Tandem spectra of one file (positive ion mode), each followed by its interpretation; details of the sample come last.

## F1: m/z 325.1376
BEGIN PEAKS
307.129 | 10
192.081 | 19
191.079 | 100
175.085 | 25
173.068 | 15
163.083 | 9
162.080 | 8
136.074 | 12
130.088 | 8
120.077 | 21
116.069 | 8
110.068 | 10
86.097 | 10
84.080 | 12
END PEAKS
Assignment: Tentatively Quinoxalinedione + 2Methyl +, Cc1cc2[nH]c(=O)c(=O)n(CC(O)C(O)C(O)CO)c2cc1C (C15H20N2O6, [M+H]+). RT = 2.7 min.
Ranked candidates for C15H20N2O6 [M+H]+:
  Quinoxalinedione + 2Methyl +, Cc1cc2[nH]c(=O)c(=O)n(CC(O)C(O)C(O)CO)c2cc1C 0.69
  Cc1cc2[nH]c(=O)c(=O)[nH]c2c(CC(O)C(O)C(O)CO)c1C 0.04
  something else 0.27

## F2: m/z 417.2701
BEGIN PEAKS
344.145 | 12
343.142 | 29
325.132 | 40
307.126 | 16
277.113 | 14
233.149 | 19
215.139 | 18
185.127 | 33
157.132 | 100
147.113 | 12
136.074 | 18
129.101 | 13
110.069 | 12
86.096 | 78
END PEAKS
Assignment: Best ion formula, uncertain: C19H37N4O6+. RT = 2.6 min.
Ranked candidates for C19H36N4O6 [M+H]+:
  Ala-Leu-Leu-Thr, CC(C)CC(NC(=O)C(C)N)C(=O)NC(CC(C)C)C(=O)NC(C(=O)O)C(C)O 0.19
  something else 0.81

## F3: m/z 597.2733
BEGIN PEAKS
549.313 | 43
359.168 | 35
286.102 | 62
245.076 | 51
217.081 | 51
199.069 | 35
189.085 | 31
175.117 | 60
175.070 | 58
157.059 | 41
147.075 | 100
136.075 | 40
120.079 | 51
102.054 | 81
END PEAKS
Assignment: Fragments with one fitting formula: 147.075 C5H11N2O3+, 102.054 C4H8NO2+. RT = 3.1 min

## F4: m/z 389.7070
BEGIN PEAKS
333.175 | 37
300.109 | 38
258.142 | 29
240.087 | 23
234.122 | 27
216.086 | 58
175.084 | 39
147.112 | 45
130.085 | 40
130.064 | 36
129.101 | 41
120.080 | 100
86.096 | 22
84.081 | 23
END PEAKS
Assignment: Fragments with one fitting formula: 120.080 C8H10N+, 86.096 C5H12N+, 84.081 C5H10N+. Possible markers: 120.080 (phenylalanine immonium), 86.096 (leucine or isoleucine immonium), 84.081 (lysine or pipecolate immonium). RT = 2.7 min

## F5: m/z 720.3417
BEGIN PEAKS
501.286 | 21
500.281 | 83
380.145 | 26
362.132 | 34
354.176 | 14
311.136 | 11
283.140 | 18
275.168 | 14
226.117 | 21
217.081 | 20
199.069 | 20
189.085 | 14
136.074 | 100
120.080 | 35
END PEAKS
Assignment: Fragments with one fitting formula: 120.080 C8H10N+. Possible markers: 120.080 (phenylalanine immonium). RT = 2.9 min

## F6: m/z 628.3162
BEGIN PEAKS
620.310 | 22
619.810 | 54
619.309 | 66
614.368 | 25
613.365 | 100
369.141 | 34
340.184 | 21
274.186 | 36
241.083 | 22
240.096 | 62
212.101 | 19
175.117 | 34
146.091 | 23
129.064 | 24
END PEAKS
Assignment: No annotation. RT = 2.7 min

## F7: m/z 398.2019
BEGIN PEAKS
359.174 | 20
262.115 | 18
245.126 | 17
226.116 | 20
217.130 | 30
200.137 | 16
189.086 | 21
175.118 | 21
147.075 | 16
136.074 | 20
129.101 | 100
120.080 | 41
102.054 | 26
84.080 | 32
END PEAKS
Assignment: Fragments with one fitting formula: 120.080 C8H10N+, 102.054 C4H8NO2+, 84.080 C5H10N+. Possible markers: 120.080 (phenylalanine immonium), 84.080 (lysine or pipecolate immonium). RT = 2.8 min

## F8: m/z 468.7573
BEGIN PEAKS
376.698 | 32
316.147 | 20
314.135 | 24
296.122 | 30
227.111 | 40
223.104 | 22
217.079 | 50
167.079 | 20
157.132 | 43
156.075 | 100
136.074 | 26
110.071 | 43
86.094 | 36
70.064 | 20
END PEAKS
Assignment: Fragments with one fitting formula: 86.094 C5H12N+, 70.064 C4H8N+. Possible markers: 86.094 (leucine or isoleucine immonium), 70.064 (proline immonium). RT = 3.1 min

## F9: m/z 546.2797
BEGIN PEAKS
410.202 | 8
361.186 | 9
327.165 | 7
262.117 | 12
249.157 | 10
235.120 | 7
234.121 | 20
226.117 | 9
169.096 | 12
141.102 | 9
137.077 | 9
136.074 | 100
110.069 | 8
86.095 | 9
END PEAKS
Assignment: Fragments with one fitting formula: 86.095 C5H12N+. RT = 3.2 min

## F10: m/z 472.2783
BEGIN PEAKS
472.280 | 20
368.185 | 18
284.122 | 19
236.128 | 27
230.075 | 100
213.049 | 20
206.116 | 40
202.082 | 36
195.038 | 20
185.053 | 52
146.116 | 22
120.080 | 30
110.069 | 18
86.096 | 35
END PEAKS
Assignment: Fragments with one fitting formula: 120.080 C8H10N+, 86.096 C5H12N+. Possible markers: 120.080 (phenylalanine immonium), 86.096 (leucine or isoleucine immonium). RT = 3.2 min

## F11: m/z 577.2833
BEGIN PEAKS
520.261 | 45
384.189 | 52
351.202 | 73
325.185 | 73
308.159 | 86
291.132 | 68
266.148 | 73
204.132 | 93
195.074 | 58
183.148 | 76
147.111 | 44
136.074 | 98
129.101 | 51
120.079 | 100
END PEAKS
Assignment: Fragments with one fitting formula: 147.111 C6H15N2O2+. Formula candidates: C28H41N4O9+ (100% of fragment height). RT = 2.9 min

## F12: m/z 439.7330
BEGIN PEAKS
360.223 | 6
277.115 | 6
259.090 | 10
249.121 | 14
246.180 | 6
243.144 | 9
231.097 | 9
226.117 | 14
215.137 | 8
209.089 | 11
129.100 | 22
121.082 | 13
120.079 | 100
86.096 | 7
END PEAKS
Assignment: Fragments with one fitting formula: 86.096 C5H12N+. RT = 2.9 min

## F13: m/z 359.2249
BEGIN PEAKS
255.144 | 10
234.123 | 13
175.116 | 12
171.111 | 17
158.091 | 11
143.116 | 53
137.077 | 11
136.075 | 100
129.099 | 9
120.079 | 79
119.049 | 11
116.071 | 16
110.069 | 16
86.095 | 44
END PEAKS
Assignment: Fragments with one fitting formula: 116.071 C5H10NO2+, 86.095 C5H12N+. Possible markers: 86.095 (leucine or isoleucine immonium). RT = 2.8 min

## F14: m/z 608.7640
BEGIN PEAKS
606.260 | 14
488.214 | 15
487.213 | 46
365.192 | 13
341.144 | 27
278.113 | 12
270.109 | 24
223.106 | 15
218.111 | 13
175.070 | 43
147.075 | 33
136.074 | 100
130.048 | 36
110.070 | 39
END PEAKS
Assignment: Unassigned. RT = 2.6 min

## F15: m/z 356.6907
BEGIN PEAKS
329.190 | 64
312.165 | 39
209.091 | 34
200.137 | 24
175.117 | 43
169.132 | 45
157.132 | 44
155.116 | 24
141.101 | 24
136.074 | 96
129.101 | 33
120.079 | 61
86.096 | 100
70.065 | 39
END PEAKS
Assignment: Fragments with one fitting formula: 86.096 C5H12N+, 70.065 C4H8N+. Possible markers: 86.096 (leucine or isoleucine immonium), 70.065 (proline immonium). RT = 2.8 min

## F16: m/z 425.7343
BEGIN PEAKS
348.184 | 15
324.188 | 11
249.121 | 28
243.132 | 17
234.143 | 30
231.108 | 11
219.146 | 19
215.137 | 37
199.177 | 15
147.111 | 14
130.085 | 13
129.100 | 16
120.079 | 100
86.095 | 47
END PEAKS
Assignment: Fragments with one fitting formula: 147.111 C6H15N2O2+, 86.095 C5H12N+. Possible markers: 86.095 (leucine or isoleucine immonium). RT = 3.0 min

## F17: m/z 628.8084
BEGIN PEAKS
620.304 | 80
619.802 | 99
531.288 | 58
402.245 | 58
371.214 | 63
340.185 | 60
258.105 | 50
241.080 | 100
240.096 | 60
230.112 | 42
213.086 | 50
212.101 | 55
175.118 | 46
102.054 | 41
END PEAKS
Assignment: Fragments with one fitting formula: 102.054 C4H8NO2+. RT = 2.7 min

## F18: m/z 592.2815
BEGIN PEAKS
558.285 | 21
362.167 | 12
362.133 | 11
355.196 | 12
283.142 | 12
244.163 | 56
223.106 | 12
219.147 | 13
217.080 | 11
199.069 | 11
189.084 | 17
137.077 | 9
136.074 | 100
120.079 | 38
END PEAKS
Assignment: No annotation. RT = 3.0 min

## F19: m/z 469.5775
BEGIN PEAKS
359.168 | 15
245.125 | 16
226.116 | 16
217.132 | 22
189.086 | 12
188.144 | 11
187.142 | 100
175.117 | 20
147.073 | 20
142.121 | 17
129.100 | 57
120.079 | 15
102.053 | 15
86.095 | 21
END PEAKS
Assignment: Fragments with one fitting formula: 102.053 C4H8NO2+, 86.095 C5H12N+. Possible markers: 86.095 (leucine or isoleucine immonium). RT = 3.0 min

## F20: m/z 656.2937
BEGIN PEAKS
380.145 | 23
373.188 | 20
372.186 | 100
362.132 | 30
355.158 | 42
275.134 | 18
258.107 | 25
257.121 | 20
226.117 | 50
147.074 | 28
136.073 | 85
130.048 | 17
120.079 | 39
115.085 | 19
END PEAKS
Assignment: Fragments with one fitting formula: 115.085 C5H11N2O+. RT = 3.1 min

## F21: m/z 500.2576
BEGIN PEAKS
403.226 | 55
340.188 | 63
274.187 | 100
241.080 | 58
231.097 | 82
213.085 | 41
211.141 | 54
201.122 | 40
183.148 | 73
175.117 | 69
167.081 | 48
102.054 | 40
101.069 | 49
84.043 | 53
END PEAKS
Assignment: Fragments with one fitting formula: 102.054 C4H8NO2+, 101.069 C4H9N2O+. RT = 2.7 min

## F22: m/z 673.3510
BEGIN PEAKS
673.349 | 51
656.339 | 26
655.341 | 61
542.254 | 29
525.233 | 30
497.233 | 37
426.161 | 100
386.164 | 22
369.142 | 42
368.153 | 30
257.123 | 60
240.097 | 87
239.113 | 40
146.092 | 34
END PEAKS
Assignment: Mass differences fit H2O to 655.341. RT = 2.6 min

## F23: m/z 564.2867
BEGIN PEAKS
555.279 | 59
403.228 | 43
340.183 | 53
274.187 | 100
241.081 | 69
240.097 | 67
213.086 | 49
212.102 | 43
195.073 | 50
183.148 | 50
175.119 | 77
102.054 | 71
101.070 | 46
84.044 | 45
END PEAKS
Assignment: Fragments with one fitting formula: 102.054 C4H8NO2+, 101.070 C4H9N2O+, 84.044 C4H6NO+. Possible markers: 84.044 (glutamate or glutamine fragment). RT = 2.7 min

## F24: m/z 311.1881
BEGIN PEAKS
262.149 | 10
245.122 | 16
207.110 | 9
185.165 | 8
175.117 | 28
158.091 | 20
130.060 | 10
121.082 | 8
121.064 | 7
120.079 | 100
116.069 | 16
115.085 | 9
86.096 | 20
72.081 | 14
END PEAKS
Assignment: Fragments with one fitting formula: 115.085 C5H11N2O+, 86.096 C5H12N+, 72.081 C4H10N+. Possible markers: 86.096 (leucine or isoleucine immonium). Formula candidates: C16H28N2O2P+ (51% of fragment height). RT = 2.8 min

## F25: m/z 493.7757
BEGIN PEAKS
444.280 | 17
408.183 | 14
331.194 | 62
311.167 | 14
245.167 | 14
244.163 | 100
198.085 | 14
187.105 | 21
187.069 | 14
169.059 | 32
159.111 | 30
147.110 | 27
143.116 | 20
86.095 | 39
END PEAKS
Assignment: Fragments with one fitting formula: 86.095 C5H12N+. Possible markers: 86.095 (leucine or isoleucine immonium). RT = 3.0 min

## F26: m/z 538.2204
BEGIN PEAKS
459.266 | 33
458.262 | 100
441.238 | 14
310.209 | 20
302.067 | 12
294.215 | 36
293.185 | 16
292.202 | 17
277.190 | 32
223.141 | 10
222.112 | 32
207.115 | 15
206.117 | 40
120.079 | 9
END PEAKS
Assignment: Mass differences fit SO3 to 458.262. Ion C25H36N3O8S+, likely [M+H]+ of C25H35N3O8S; structure open. RT = 2.9 min

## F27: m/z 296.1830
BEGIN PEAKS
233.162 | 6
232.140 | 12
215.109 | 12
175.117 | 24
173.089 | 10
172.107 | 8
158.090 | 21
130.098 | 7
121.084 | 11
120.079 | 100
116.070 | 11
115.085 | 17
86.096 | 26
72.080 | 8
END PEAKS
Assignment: Fragments with one fitting formula: 116.070 C5H10NO2+, 115.085 C5H11N2O+, 86.096 C5H12N+, 72.080 C4H10N+. Possible markers: 86.096 (leucine or isoleucine immonium). Formula candidates: C16H26NO4+ (53% of fragment height). RT = 2.9 min

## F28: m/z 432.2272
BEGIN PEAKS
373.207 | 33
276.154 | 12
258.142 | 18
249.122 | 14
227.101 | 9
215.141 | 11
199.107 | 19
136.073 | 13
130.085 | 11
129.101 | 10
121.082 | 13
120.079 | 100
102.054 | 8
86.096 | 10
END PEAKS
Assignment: Fragments with one fitting formula: 102.054 C4H8NO2+, 86.096 C5H12N+. RT = 2.9 min

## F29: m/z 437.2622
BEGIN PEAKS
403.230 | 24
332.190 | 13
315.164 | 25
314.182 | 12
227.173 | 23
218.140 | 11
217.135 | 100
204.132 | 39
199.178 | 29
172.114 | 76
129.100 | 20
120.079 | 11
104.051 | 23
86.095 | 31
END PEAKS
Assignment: Fragments with one fitting formula: 86.095 C5H12N+. Possible markers: 86.095 (leucine or isoleucine immonium). RT = 3.0 min

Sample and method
Source: Mus musculus
Acquired on: maXis
Study design: Untargeted LC-MS/MS metabolomics of mouse samples in a study of e-cigarette vapor exposure.
Method: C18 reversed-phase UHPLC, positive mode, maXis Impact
Extract: methanol
Study: SEED - - E-cig
Keywords: E-cig vapor, mouse, untargeted, metabolome
